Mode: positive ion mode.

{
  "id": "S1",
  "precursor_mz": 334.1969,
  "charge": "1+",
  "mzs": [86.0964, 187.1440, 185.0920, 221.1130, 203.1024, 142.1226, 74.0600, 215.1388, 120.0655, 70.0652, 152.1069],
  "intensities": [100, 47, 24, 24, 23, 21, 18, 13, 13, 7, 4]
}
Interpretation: Main product ions: 187.1440 C9H19N2O2+, 86.0964 C5H12N+. Tentatively Thr-Thr-Ile, CCC(C)C(NC(=O)C(NC(=O)C(N)C(C)O)C(C)O)C(=O)O or a related isomer (C14H27N3O6, [M+H]+). Class: Polypeptides. (p = 0.51). Retention time: 136 s.

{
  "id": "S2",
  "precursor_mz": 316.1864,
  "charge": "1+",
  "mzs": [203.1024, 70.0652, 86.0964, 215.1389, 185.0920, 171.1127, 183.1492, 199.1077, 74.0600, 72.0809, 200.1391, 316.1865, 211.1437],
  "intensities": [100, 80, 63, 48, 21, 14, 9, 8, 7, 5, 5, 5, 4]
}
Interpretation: Tentatively Ile-Pro-Ser, CCC(C)C(N)C(=O)N1CCCC1C(=O)NC(CO)C(=O)O or a related isomer (C14H25N3O5, [M+H]+). Class: Polypeptides. (p = 0.51). Retention time: 136 s.

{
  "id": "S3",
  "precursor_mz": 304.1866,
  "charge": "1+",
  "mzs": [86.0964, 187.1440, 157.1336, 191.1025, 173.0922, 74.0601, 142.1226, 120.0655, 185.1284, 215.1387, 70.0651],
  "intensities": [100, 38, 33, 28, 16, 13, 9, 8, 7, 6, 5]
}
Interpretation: Peaks explained: 191.1025 C7H15N2O4+, 187.1440 C9H19N2O2+, 173.0922 C7H13N2O3+, 157.1336 C8H17N2O+, 86.0964 C5H12N+, 74.0601 C3H8NO+. Ion C13H26N3O5+, likely [M+H]+ of C13H25N3O5; structure open. Class: Polypeptides. (p = 0.97). Retention time: 137 s.
Possible structures for C13H25N3O5 [M+H]+ (probability): Ile-Ala-Thr, CCC(C)C(N)C(=O)NC(C)C(=O)NC(C(=O)O)C(C)O, p=0.23 | Ile-Thr-Ala, CCC(C)C(N)C(=O)NC(C(=O)NC(C)C(=O)O)C(C)O, p=0.04 | none of these, p=0.73

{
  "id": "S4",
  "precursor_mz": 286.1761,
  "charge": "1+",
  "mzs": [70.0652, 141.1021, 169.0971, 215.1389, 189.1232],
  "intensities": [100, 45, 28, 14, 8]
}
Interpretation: Peaks explained: 169.0971 C8H13N2O2+, 141.1021 C7H13N2O+, 70.0652 C4H8N+. Tentatively Ala-Pro-Val, CC(N)C(=O)N1CCCC1C(=O)NC(C(=O)O)C(C)C or a related isomer (C13H23N3O4, [M+H]+). Class: Carboxylic acids and derivatives. (p = 0.65). Retention time: 137 s.
Possible structures for C13H23N3O4 [M+H]+ (probability): Ala-Pro-Val, CC(N)C(=O)N1CCCC1C(=O)NC(C(=O)O)C(C)C, p=0.65 | none of these, p=0.35

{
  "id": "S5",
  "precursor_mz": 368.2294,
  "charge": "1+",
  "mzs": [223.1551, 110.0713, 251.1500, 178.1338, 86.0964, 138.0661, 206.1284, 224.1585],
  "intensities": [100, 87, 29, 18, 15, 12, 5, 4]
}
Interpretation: Main product ions: 251.1500 C12H19N4O2+, 223.1551 C11H19N4O+, 178.1338 C10H16N3+, 138.0661 C6H8N3O+, 110.0713 C5H8N3+, 86.0964 C5H12N+. Tentatively CC(C)CC(NC(=O)C(N)Cc1cnc[nH]1)C(=O)NC(C(=O)O)C(C)C or a related isomer (C17H29N5O4, [M+H]+). (p = 0.51). Retention time: 138 s.
Possible structures for C17H29N5O4 [M+H]+ (probability): CC(C)CC(NC(=O)C(N)Cc1cnc[nH]1)C(=O)NC(C(=O)O)C(C)C, p=0.07 | CCC(C)C(NC(=O)C(N)Cc1cnc[nH]1)C(=O)NC(C(=O)O)C(C)C, p=0.03 | none of these, p=0.90

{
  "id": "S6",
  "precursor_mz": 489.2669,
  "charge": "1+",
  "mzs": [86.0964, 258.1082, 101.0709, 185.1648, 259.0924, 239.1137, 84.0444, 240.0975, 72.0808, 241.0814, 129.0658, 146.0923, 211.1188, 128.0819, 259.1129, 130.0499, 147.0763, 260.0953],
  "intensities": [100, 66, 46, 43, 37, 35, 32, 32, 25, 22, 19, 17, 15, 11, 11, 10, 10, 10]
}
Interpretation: Fragments: 258.1082 C10H16N3O5+, 101.0709 C4H9N2O+, 86.0964 C5H12N+. Ion formula probably C20H37N6O8+. (p = 0.54). Retention time: 139 s.

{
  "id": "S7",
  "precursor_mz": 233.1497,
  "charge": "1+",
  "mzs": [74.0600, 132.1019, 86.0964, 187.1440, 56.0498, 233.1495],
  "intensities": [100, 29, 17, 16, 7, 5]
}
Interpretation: Mass differences fit CH2O2 to 187.1440. Peaks explained: 132.1019 C6H14NO2+, 86.0964 C5H12N+, 74.0600 C3H8NO+. Ion C10H21N2O4+, likely [M+H]+ of C10H20N2O4; structure open. Class: Carboxylic acids and derivatives. (p = 0.99). Retention time: 140 s.
Possible structures for C10H20N2O4 [M+H]+ (probability): Threonylleucine, CC(C)CC(NC(=O)C(N)C(C)O)C(=O)O, p=0.30 | Thr-Ile, CCC(C)C(NC(=O)C(N)C(C)O)C(=O)O, p=0.10 | none of these, p=0.60

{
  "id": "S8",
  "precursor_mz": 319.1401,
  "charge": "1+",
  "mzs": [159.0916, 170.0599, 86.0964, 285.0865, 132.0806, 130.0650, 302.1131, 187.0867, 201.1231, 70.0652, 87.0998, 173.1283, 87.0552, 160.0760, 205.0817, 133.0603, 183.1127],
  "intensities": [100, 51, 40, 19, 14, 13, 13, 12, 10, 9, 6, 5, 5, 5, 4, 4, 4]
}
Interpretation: Mass differences fit NH3 to 302.1131. Peaks explained: 170.0599 C11H8NO+, 159.0916 C10H11N2+, 86.0964 C5H12N+. Tentatively Trp-Asn, NC(=O)CC(NC(=O)C(N)Cc1c[nH]c2ccccc12)C(=O)O or a related isomer (C15H18N4O4, [M+H]+). Class: Carboxylic acids and derivatives. (p = 0.68). Retention time: 141 s.
Possible structures for C15H18N4O4 [M+H]+ (probability): Trp-Asn, NC(=O)CC(NC(=O)C(N)Cc1c[nH]c2ccccc12)C(=O)O, p=0.68 | none of these, p=0.32

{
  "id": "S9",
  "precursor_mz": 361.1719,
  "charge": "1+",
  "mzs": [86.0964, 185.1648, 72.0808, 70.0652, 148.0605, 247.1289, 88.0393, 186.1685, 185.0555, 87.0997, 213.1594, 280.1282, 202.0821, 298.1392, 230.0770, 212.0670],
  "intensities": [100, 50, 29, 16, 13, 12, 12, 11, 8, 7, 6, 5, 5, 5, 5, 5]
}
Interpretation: Peaks explained: 185.1648 C10H21N2O+, 86.0964 C5H12N+, 72.0808 C4H10N+. Tentatively Asn-Asp-Ile, CCC(C)C(NC(=O)C(CC(=O)O)NC(=O)C(N)CC(N)=O)C(=O)O or a related isomer (C14H24N4O7, [M+H]+). Class: Polypeptides. (p = 0.51). Retention time: 141 s.
Possible structures for C14H24N4O7 [M+H]+ (probability): Asn-Asp-Ile, CCC(C)C(NC(=O)C(CC(=O)O)NC(=O)C(N)CC(N)=O)C(=O)O, p=0.31 | Asn-Asp-Leu, CC(C)CC(NC(=O)C(CC(=O)O)NC(=O)C(N)CC(N)=O)C(=O)O, p=0.06 | none of these, p=0.63

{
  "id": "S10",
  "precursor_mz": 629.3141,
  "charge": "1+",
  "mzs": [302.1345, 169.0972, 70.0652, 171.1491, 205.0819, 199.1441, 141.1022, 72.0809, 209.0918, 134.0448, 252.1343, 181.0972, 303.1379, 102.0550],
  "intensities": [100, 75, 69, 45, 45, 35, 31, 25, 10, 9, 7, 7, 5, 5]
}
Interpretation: Ranked ion formulas (unconfirmed): C27H45N6O11+ (100% of fragment height). Top candidate: [M+H]+ of C27H44N6O11. Assuming C27H45N6O11+: main product ions: 302.1345 C12H20N3O6+, 171.1491 C9H19N2O+, 169.0972 C8H13N2O2+, 70.0652 C4H8N+. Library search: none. Retention time: 144 s.

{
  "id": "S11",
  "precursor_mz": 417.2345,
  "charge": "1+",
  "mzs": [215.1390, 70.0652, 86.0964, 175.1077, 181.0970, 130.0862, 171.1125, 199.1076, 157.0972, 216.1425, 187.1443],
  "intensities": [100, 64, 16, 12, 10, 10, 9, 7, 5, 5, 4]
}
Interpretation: Peaks explained: 215.1390 C10H19N2O3+, 86.0964 C5H12N+, 70.0652 C4H8N+. Ion formula probably C18H33N4O7+. (p = 0.51). Retention time: 145 s.

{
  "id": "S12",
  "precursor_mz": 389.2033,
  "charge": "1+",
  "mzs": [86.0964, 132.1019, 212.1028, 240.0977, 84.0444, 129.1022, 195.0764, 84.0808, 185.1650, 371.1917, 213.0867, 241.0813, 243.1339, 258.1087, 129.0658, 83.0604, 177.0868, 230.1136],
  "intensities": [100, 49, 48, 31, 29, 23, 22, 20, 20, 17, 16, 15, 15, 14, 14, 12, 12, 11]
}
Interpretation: Mass differences fit H2O to 371.1917. Ion formula probably C16H29N4O7+. This spectrum alone may not be enough to confirm it. (p = 0.57). Retention time: 147 s.

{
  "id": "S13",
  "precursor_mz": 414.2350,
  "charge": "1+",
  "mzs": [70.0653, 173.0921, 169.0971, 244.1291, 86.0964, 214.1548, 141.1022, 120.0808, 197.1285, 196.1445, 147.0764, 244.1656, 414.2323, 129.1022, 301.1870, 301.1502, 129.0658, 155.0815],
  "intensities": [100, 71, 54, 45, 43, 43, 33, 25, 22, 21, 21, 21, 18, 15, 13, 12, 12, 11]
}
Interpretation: Assigned ions: 244.1291 C10H18N3O4+, 214.1548 C10H20N3O2+, 173.0921 C7H13N2O3+, 169.0971 C8H13N2O2+, 86.0964 C5H12N+, 70.0653 C4H8N+. Ion C18H32N5O6+, likely [M+H]+ of C18H31N5O6; structure open. (p = 0.70). Retention time: 147 s.

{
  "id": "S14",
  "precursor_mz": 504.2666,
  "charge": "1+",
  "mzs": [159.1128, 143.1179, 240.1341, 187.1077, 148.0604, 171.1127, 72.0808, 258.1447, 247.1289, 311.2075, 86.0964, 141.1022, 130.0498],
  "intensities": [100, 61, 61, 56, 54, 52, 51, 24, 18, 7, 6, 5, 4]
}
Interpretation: Peaks explained: 240.1341 C11H18N3O3+, 159.1128 C7H15N2O2+, 143.1179 C7H15N2O+. Ion formula probably C21H38N5O9+. (p = 0.84). Retention time: 148 s.

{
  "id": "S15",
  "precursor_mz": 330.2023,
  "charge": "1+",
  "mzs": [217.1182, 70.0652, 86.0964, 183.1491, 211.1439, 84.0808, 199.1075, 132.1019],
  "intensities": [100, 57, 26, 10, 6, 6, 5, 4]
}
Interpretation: Fragment formulas: 217.1182 C9H17N2O4+, 183.1491 C10H19N2O+, 86.0964 C5H12N+, 70.0652 C4H8N+. Tentatively Ile-Pro-Thr, CCC(C)C(N)C(=O)N1CCCC1C(=O)NC(C(=O)O)C(C)O or a related isomer (C15H27N3O5, [M+H]+). Class: Carboxylic acids and derivatives. (p = 0.61). Retention time: 148 s.
Possible structures for C15H27N3O5 [M+H]+ (probability): Ile-Pro-Thr, CCC(C)C(N)C(=O)N1CCCC1C(=O)NC(C(=O)O)C(C)O, p=0.61 | Leu-Pro-Thr, CC(C)CC(N)C(=O)N1CCCC1C(=O)NC(C(=O)O)C(C)O, p=0.12 | none of these, p=0.27

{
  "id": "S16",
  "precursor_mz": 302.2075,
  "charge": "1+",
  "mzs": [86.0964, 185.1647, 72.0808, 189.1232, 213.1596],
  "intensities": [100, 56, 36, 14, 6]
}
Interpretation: Main product ions: 213.1596 C11H21N2O2+, 189.1232 C8H17N2O3+, 185.1647 C10H21N2O+, 86.0964 C5H12N+, 72.0808 C4H10N+. Tentatively Ile-Val-Ala, CCC(C)C(N)C(=O)NC(C(=O)NC(C)C(=O)O)C(C)C or a related isomer (C14H27N3O4, [M+H]+). Class: Polypeptides. (p = 0.51). Retention time: 149 s.
Possible structures for C14H27N3O4 [M+H]+ (probability): Ile-Val-Ala, CCC(C)C(N)C(=O)NC(C(=O)NC(C)C(=O)O)C(C)C, p=0.24 | Val-Ile-Ala, CCC(C)C(NC(=O)C(N)C(C)C)C(=O)NC(C)C(=O)O, p=0.04 | Leu-Val-Ala, CC(C)CC(N)C(=O)NC(C(=O)NC(C)C(=O)O)C(C)C, p=0.03 | none of these, p=0.69

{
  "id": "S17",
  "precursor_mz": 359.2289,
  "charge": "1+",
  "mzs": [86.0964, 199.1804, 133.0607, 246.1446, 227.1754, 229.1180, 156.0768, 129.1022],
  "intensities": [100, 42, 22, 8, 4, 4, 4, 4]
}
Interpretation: Fragment formulas: 246.1446 C10H20N3O4+, 229.1180 C10H17N2O4+, 227.1754 C12H23N2O2+, 199.1804 C11H23N2O+, 133.0607 C4H9N2O3+, 86.0964 C5H12N+. Tentatively Ile-Leu-Asn, CCC(C)C(N)C(=O)NC(CC(C)C)C(=O)NC(CC(N)=O)C(=O)O or a related isomer (C16H30N4O5, [M+H]+). Class: Polypeptides. (p = 0.51). Retention time: 150 s.
Possible structures for C16H30N4O5 [M+H]+ (probability): Ile-Leu-Asn, CCC(C)C(N)C(=O)NC(CC(C)C)C(=O)NC(CC(N)=O)C(=O)O, p=0.11 | Leu-Leu-Asn, CC(C)CC(N)C(=O)NC(CC(C)C)C(=O)NC(CC(N)=O)C(=O)O, p=0.06 | Leu-Ile-Asn, CCC(C)C(NC(=O)C(N)CC(C)C)C(=O)NC(CC(N)=O)C(=O)O, p=0.05 | Ile-Ile-Asn, CCC(C)C(N)C(=O)NC(C(=O)NC(CC(N)=O)C(=O)O)C(C)CC, p=0.05 | none of these, p=0.73

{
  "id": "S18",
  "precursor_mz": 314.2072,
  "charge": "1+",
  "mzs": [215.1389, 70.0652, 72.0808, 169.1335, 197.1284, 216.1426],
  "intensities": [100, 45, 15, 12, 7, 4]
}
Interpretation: Main product ions: 215.1389 C10H19N2O3+, 169.1335 C9H17N2O+, 72.0808 C4H10N+, 70.0652 C4H8N+. Tentatively Val-Pro-Val, CC(C)C(N)C(=O)N1CCCC1C(=O)NC(C(=O)O)C(C)C or a related isomer (C15H27N3O4, [M+H]+). (p = 0.57). Retention time: 158 s.
Possible structures for C15H27N3O4 [M+H]+ (probability): Val-Pro-Val, CC(C)C(N)C(=O)N1CCCC1C(=O)NC(C(=O)O)C(C)C, p=0.57 | none of these, p=0.43

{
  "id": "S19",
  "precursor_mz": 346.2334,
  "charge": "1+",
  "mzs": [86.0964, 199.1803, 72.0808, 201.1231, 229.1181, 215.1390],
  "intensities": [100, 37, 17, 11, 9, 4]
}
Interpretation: Main product ions: 201.1231 C9H17N2O3+, 199.1803 C11H23N2O+, 86.0964 C5H12N+, 72.0808 C4H10N+. Tentatively Leu-Leu-Thr, CC(C)CC(N)C(=O)NC(CC(C)C)C(=O)NC(C(=O)O)C(C)O or a related isomer (C16H31N3O5, [M+H]+). Class: Polypeptides. (p = 0.50). Retention time: 158 s.

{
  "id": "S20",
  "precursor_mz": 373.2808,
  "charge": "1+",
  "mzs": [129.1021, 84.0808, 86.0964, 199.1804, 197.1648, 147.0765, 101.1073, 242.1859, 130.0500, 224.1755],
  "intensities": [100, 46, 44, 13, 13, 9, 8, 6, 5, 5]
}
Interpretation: Fragments: 199.1804 C11H23N2O+, 197.1648 C11H21N2O+, 147.0765 C5H11N2O3+, 129.1021 C6H13N2O+, 86.0964 C5H12N+, 84.0808 C5H10N+. Ion C18H37N4O4+, likely [M+H]+ of C18H36N4O4; structure open. Class: Polypeptides. (p = 0.99). Retention time: 160 s.
Possible structures for C18H36N4O4 [M+H]+ (probability): Lys-Leu-Leu, CC(C)CC(NC(=O)C(CC(C)C)NC(=O)C(N)CCCCN)C(=O)O, p=0.08 | Lys-Leu-Ile, CCC(C)C(NC(=O)C(CC(C)C)NC(=O)C(N)CCCCN)C(=O)O, p=0.04 | Lys-Ile-Leu, CCC(C)C(NC(=O)C(N)CCCCN)C(=O)NC(CC(C)C)C(=O)O, p=0.04 | Lys-Ile-Ile, CCC(C)C(NC(=O)C(NC(=O)C(N)CCCCN)C(C)CC)C(=O)O, p=0.04 | none of these, p=0.80

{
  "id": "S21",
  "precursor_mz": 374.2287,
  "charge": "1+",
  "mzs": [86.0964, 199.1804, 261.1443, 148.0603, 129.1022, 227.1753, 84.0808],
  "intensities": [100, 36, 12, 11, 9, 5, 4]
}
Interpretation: Main product ions: 261.1443 C11H21N2O5+, 199.1804 C11H23N2O+, 86.0964 C5H12N+. Tentatively Ile-Ile-Glu, CCC(C)C(N)C(=O)NC(C(=O)NC(CCC(=O)O)C(=O)O)C(C)CC or a related isomer (C17H31N3O6, [M+H]+). (p = 0.51). Retention time: 161 s.
Possible structures for C17H31N3O6 [M+H]+ (probability): Ile-Ile-Glu, CCC(C)C(N)C(=O)NC(C(=O)NC(CCC(=O)O)C(=O)O)C(C)CC, p=0.17 | Leu-Leu-Glu, CC(C)CC(N)C(=O)NC(CC(C)C)C(=O)NC(CCC(=O)O)C(=O)O, p=0.10 | Ile-Leu-Glu, CCC(C)C(N)C(=O)NC(CC(C)C)C(=O)NC(CCC(=O)O)C(=O)O, p=0.07 | Leu-Ile-Glu, CCC(C)C(NC(=O)C(N)CC(C)C)C(=O)NC(CCC(=O)O)C(=O)O, p=0.05 | none of these, p=0.61

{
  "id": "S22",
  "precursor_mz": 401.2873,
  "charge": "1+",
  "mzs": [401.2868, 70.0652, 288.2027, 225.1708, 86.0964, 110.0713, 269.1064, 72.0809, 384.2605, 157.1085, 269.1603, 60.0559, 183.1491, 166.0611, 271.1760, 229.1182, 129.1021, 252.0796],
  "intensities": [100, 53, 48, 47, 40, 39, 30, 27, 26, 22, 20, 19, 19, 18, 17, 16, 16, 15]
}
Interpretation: Mass differences fit NH3 to 384.2605. Peaks explained: 288.2027 C12H26N5O3+, 70.0652 C4H8N+. Tentatively Arg-Ile-Ile, CCC(C)C(NC(=O)C(NC(=O)C(N)CCCN=C(N)N)C(C)CC)C(=O)O or a related isomer (C18H36N6O4, [M+H]+). Class: Polypeptides. (p = 0.51). Retention time: 162 s.
Possible structures for C18H36N6O4 [M+H]+ (probability): Arg-Ile-Ile, CCC(C)C(NC(=O)C(NC(=O)C(N)CCCN=C(N)N)C(C)CC)C(=O)O, p=0.10 | Arg-Leu-Ile, CCC(C)C(NC(=O)C(CC(C)C)NC(=O)C(N)CCCN=C(N)N)C(=O)O, p=0.04 | Arg-Ile-Leu, CCC(C)C(NC(=O)C(N)CCCN=C(N)N)C(=O)NC(CC(C)C)C(=O)O, p=0.04 | none of these, p=0.82

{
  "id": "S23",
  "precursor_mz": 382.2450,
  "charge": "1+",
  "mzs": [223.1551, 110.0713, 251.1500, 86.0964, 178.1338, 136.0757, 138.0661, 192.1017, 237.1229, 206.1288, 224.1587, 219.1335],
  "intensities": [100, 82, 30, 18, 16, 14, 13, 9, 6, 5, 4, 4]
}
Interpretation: Peaks explained: 251.1500 C12H19N4O2+, 223.1551 C11H19N4O+, 178.1338 C10H16N3+, 136.0757 C8H10NO+, 110.0713 C5H8N3+, 86.0964 C5H12N+. Tentatively CCC(C)C(NC(=O)C(NC(=O)C(N)Cc1cnc[nH]1)C(C)CC)C(=O)O or a related isomer (C18H31N5O4, [M+H]+). Class: Polypeptides. (p = 0.52). Retention time: 162 s.
Possible structures for C18H31N5O4 [M+H]+ (probability): CC(C)CC(NC(=O)C(CC(C)C)NC(=O)C(N)Cc1cnc[nH]1)C(=O)O, p=0.16 | CCC(C)C(NC(=O)C(CC(C)C)NC(=O)C(N)Cc1cnc[nH]1)C(=O)O, p=0.08 | CCC(C)C(NC(=O)C(NC(=O)C(N)Cc1cnc[nH]1)C(C)CC)C(=O)O, p=0.08 | CCC(C)C(NC(=O)C(N)Cc1cnc[nH]1)C(=O)NC(CC(C)C)C(=O)O, p=0.06 | none of these, p=0.62

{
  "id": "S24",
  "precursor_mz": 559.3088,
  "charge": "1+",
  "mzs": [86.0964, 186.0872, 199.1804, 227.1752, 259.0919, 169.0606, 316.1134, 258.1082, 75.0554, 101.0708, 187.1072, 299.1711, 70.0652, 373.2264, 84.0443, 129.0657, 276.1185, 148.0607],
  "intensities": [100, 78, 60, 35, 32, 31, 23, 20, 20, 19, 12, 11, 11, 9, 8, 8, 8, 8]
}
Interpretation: Fragment formulas: 259.0919 C10H15N2O6+, 227.1752 C12H23N2O2+, 199.1804 C11H23N2O+, 186.0872 C7H12N3O3+, 169.0606 C7H9N2O3+, 86.0964 C5H12N+. Ion C24H43N6O9+, likely [M+H]+ of C24H42N6O9; structure open. (p = 0.83). Retention time: 166 s.
Possible structures for C24H42N6O9 [M+H]+ (probability): CCC(C)C(N)C(=O)NC(CC(C)C)C(=O)NCC(=O)NC(CCC(N)=O)C(=O)NC(CCC(=O)O)C(=O)O (in silico), p=0.09 | CCC(C)C(NC(=O)C(N)CC(C)C)C(=O)NC(C)C(=O)NCC(=O)NCC(=O)NC(CCC(=O)O)C(=O)O, p=0.08 | none of these, p=0.83

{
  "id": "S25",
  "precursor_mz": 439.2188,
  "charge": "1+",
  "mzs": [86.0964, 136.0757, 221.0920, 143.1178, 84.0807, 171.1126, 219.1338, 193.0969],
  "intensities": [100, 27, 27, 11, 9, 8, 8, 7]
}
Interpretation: Assigned ions: 221.0920 C11H13N2O3+, 143.1178 C7H15N2O+, 136.0757 C8H10NO+, 86.0964 C5H12N+. Ion C20H31N4O7+, likely [M+H]+ of C20H30N4O7; structure open. (p = 0.80). Retention time: 167 s.

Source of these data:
Organism listed for the study: Mammalia
Mass spectrometer: Q Exactive
Preparation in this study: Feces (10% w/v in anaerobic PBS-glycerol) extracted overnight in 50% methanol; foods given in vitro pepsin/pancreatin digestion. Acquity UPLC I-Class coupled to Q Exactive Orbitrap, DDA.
Material: in vitro digested food
Extract: 50% methanol
Method: LC-MS/MS, Q Exactive, DDA
Data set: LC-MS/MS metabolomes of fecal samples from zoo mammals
Tags: Feces
